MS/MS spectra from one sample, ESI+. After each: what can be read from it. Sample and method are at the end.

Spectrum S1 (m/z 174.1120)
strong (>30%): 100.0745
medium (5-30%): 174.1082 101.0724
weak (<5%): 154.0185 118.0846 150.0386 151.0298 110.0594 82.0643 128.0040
Ion C8H16NO3+, likely [M+H]+ of C8H15NO3; structure open. This scan alone may not settle the call. Confidence 0.79. Retention time: 54 s.
Peaks: 100.0745: C5H10NO+

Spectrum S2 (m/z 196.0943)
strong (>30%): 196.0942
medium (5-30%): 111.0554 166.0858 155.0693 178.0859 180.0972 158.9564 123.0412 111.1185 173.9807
Ion formula C8H15NNaO3+; adduct and structure open. Another ion of the same compound would help confirm this. Retention time: 54 s.

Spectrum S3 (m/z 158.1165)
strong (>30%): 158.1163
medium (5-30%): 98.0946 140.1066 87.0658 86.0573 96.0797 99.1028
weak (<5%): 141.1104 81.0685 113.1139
Ion formula C8H16NO2+; adduct and structure open. This scan alone may not settle the call. Retention time: 55 s.

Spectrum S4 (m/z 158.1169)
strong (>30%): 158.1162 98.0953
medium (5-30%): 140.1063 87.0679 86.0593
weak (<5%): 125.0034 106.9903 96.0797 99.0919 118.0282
Ion C8H16NO2+, likely [M+H]+ of C8H15NO2; structure open. Confidence 0.83. Retention time: 56 s.
Peaks: 158.1162: C8H16NO2+ (precursor) | 140.1063: C8H14NO+ | 98.0953: C6H12N+ | 96.0797: C6H10N+ | 86.0593: C4H8NO+

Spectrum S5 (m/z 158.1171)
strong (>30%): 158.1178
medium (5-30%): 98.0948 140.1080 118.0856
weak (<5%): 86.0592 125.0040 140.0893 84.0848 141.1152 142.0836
Ion C8H16NO2+, likely [M+H]+ of C8H15NO2; structure open. Retention time: 57 s.

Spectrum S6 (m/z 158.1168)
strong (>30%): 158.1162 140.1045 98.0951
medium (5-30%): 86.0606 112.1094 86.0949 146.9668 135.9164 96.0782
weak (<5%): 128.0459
Ion formula C8H16NO2+; adduct and structure open. This scan alone may not settle the call. Retention time: 58 s.

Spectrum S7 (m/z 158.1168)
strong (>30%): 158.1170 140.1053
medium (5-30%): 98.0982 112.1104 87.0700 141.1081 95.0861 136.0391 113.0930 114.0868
Ion formula probably C8H16NO2+. Retention time: 58 s.

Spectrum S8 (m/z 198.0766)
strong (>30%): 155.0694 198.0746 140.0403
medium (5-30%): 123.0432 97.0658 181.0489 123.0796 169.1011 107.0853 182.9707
Ion formula probably C9H12NO4+. Confidence 0.55. Retention time: 59 s.
Peaks: 198.0746: C9H12NO4+ (precursor) | 181.0489: C9H9O4+ | 155.0694: C8H11O3+ | 123.0796: C8H11O+ | 123.0432: C7H7O2+ | 107.0853: C8H11+

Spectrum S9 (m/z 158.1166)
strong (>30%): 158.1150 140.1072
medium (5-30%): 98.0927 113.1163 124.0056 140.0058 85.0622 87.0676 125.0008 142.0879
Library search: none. Formula: undetermined. Retention time: 59 s.

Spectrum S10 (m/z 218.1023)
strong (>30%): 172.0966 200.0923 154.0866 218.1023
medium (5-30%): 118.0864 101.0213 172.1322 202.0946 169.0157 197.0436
Ion formula C9H16NO5+; adduct and structure open. This scan alone may not settle the call. Retention time: 66 s.

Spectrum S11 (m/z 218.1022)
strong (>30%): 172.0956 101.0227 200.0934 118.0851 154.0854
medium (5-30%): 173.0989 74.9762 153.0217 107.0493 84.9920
[M+H]+ of C9H15NO5; best candidate, uncertain: 2-(3-carboxypropanoylamino)-3-methylbutanoic acid, CC(C)C(NC(=O)CCC(=O)O)C(=O)O. Likely class: Carboxylic acids and derivatives. Confidence 0.57. Retention time: 70 s.
Peaks: 172.0956: C8H14NO3+ | 154.0854: C8H12NO2+ | 118.0851: C5H12NO2+ | 107.0493: C7H7O+ | 101.0227: C4H5O3+ | 84.9920: C3HO3+
Structure candidates for C9H15NO5 [M+H]+, most likely first: 2-(3-carboxypropanoylamino)-3-methylbutanoic acid, CC(C)C(NC(=O)CCC(=O)O)C(=O)O 0.57 | other 0.43

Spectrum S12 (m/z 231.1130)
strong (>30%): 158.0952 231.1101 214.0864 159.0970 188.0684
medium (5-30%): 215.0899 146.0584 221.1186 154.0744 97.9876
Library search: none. Formula: undetermined. Neutral losses: NH3 to 214.0864. Low-mass fragments fit 158.0952 C11H12N+. Retention time: 104 s.

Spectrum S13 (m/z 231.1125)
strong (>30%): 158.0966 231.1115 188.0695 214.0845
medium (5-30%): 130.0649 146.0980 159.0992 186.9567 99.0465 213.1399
Ion C13H15N2O2+, likely [M+H]+ of C13H14N2O2; structure open. Retention time: 105 s.

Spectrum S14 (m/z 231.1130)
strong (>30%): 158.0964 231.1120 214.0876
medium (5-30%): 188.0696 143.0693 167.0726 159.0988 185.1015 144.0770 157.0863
Ion formula C13H15N2O2+; adduct and structure open. This scan alone may not settle the call. Retention time: 106 s.

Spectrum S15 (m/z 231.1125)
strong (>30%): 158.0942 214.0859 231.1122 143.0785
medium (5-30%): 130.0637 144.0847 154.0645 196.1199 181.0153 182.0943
Ion formula C13H15N2O2+; adduct and structure open. Much of the strong signal is not assigned to this ion. Retention time: 107 s.

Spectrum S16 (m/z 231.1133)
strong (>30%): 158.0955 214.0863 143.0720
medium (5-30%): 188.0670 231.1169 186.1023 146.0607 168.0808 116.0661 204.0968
Ion formula C13H15N2O2+; adduct and structure open. This scan alone may not settle the call. Retention time: 108 s.

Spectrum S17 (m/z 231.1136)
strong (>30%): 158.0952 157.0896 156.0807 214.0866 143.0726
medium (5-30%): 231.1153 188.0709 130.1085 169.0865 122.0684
Ion formula probably C13H15N2O2+. This scan alone may not settle the call. Retention time: 109 s.

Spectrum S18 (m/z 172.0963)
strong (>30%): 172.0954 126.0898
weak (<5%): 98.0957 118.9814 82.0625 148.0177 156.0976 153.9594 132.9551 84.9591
Ion C8H14NO3+, likely [M+H]+ of C8H13NO3; structure open. Likely class: Carboxylic acids and derivatives. This scan alone may not settle the call. Confidence 0.88. Retention time: 121 s.
Peaks: 172.0954: C8H14NO3+ (precursor) | 126.0898: C7H12NO+ | 98.0957: C6H12N+

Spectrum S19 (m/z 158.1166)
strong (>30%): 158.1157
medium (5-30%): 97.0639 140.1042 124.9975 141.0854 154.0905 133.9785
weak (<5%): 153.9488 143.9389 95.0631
Ion formula C8H16NO2+; adduct and structure open. This scan alone may not settle the call. Retention time: 124 s.

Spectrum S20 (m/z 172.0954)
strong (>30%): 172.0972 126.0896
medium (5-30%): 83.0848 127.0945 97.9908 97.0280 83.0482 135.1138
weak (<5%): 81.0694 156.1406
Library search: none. Formula: undetermined. Neutral losses: CH2O2 to 126.0896. Low-mass fragments fit 97.0280 C5H5O2+, 83.0848 C6H11+, 81.0694 C6H9+. Retention time: 124 s.

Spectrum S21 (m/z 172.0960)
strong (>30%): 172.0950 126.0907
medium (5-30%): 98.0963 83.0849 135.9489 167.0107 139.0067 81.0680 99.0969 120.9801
Ion C8H14NO3+, likely [M+H]+ of C8H13NO3; structure open. Likely class: Carboxylic acids and derivatives. This scan alone may not settle the call. Confidence 0.90. Retention time: 124 s.
Peaks: 172.0950: C8H14NO3+ (precursor) | 126.0907: C7H12NO+ | 98.0963: C6H12N+ | 83.0849: C6H11+

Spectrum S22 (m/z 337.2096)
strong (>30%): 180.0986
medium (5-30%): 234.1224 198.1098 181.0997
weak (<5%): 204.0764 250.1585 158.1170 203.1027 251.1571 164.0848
Ion formula probably C16H30N2NaO4+. Confidence 0.60. Retention time: 127 s.
Peaks: 198.1098: C8H17NNaO3+ | 180.0986: C8H15NNaO2+

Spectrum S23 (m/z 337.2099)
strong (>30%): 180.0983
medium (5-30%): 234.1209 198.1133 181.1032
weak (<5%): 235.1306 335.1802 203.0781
Ion formula probably C16H30N2NaO4+. Confidence 0.60. Retention time: 127 s.
Peaks: 235.1306: C14H19O3+ | 180.0983: C8H15NNaO2+

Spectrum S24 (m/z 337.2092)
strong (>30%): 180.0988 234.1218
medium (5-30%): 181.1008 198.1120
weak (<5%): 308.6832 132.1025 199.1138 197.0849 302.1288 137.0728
Ion formula probably C16H30N2NaO4+. Confidence 0.61. Retention time: 128 s.
Peaks: 198.1120: C10H16NO3+ | 180.0988: C8H15NNaO2+

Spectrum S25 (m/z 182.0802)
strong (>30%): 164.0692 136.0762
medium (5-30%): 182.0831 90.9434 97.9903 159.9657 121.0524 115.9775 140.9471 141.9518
Ion C9H12NO3+, likely [M+H]+ of C9H11NO3; structure open. This scan alone may not settle the call. Confidence 0.84. Retention time: 131 s.
Peaks: 164.0692: C9H10NO2+

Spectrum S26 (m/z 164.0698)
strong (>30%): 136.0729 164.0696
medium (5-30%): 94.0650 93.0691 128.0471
Ion formula C9H10NO2+; adduct and structure open. This scan alone may not settle the call. Retention time: 131 s.

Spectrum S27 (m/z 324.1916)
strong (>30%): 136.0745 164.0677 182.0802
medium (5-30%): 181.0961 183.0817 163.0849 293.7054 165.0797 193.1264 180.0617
Ion formula probably C16H26N3O4+. Confidence 0.53. Retention time: 131 s.
Peaks: 182.0802: C9H12NO3+ | 181.0961: C9H13N2O2+ | 163.0849: C9H11N2O+ | 136.0745: C8H10NO+

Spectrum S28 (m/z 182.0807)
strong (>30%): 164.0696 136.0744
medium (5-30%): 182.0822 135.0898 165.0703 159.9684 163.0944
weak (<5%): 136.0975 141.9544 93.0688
Ion C9H12NO3+, likely [M+H]+ of C9H11NO3; structure open. Confidence 0.87. Retention time: 132 s.
Peaks: 182.0822: C9H12NO3+ (precursor) | 164.0696: C9H10NO2+ | 136.0744: C8H10NO+ | 93.0688: C7H9+

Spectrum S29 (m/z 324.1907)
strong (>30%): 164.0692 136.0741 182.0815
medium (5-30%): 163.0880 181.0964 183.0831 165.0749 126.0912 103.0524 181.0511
Ion C16H26N3O4+, likely [M+H]+ of C16H25N3O4; structure open. This scan alone may not settle the call. Confidence 0.77. Retention time: 132 s.
Peaks: 181.0964: C9H13N2O2+ | 164.0692: C9H10NO2+ | 136.0741: C8H10NO+ | 126.0912: C7H12NO+
Structure candidates for C16H25N3O4 [M+H]+, most likely first: CN(C)c1ccc(C(=O)NCCCCCCC(=O)NO)cc1O (in silico) 0.08 | CN(C)c1ccc(C(=O)NCCCCCCC(=O)NO)c(O)c1 (in silico) 0.03 | other 0.89

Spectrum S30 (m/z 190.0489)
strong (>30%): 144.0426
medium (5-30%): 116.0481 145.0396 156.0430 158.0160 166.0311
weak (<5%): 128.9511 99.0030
Ion formula C10H8NO3+; adduct and structure open. This scan alone may not settle the call. Retention time: 132 s.

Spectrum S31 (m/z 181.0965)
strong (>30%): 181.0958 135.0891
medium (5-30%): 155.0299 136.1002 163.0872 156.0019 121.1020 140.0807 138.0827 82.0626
Ion formula C9H13N2O2+; adduct and structure open. This scan alone may not settle the call. Retention time: 135 s.

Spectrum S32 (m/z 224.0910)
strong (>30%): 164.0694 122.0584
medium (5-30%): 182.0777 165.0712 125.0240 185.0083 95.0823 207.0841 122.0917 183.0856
Ion C11H14NO4+, likely [M+H]+ of C11H13NO4; structure open. This scan alone may not settle the call. Confidence 0.75. Retention time: 137 s.
Peaks: 164.0694: C9H10NO2+

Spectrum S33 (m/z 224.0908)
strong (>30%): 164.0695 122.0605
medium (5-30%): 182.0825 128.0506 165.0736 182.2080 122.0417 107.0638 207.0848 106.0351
Ion formula C11H14NO4+; adduct and structure open. This scan alone may not settle the call. Retention time: 137 s.

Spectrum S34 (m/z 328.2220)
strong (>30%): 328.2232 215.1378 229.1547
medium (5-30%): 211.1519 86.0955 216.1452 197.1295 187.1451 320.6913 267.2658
Ion C16H30N3O4+, likely [M+H]+ of C16H29N3O4; structure open. Likely class: Carboxylic acids and derivatives. Confidence 0.80. Retention time: 138 s.
Peaks: 328.2232: C16H30N3O4+ (precursor) | 215.1378: C10H19N2O3+ | 86.0955: C5H12N+
Structure candidates for C16H29N3O4 [M+H]+, most likely first: Ile-Pro-Val, CCC(C)C(N)C(=O)N1CCCC1C(=O)NC(C(=O)O)C(C)C 0.14 | CCC(C)C(NC(=O)C1CCCN1C(=O)C(N)C(C)C)C(=O)O 0.13 | Diprotin B, CC(C)CC(NC(=O)C1CCCN1C(=O)C(N)C(C)C)C(=O)O 0.04 | other 0.69

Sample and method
Sample origin: Homo sapiens
Instrument: maXis
This injection: extract: methanol-water (1:1); method: reverse phase C18, ESI positive, maXis II; material: feces; clinical group: healthy
Study: twin study
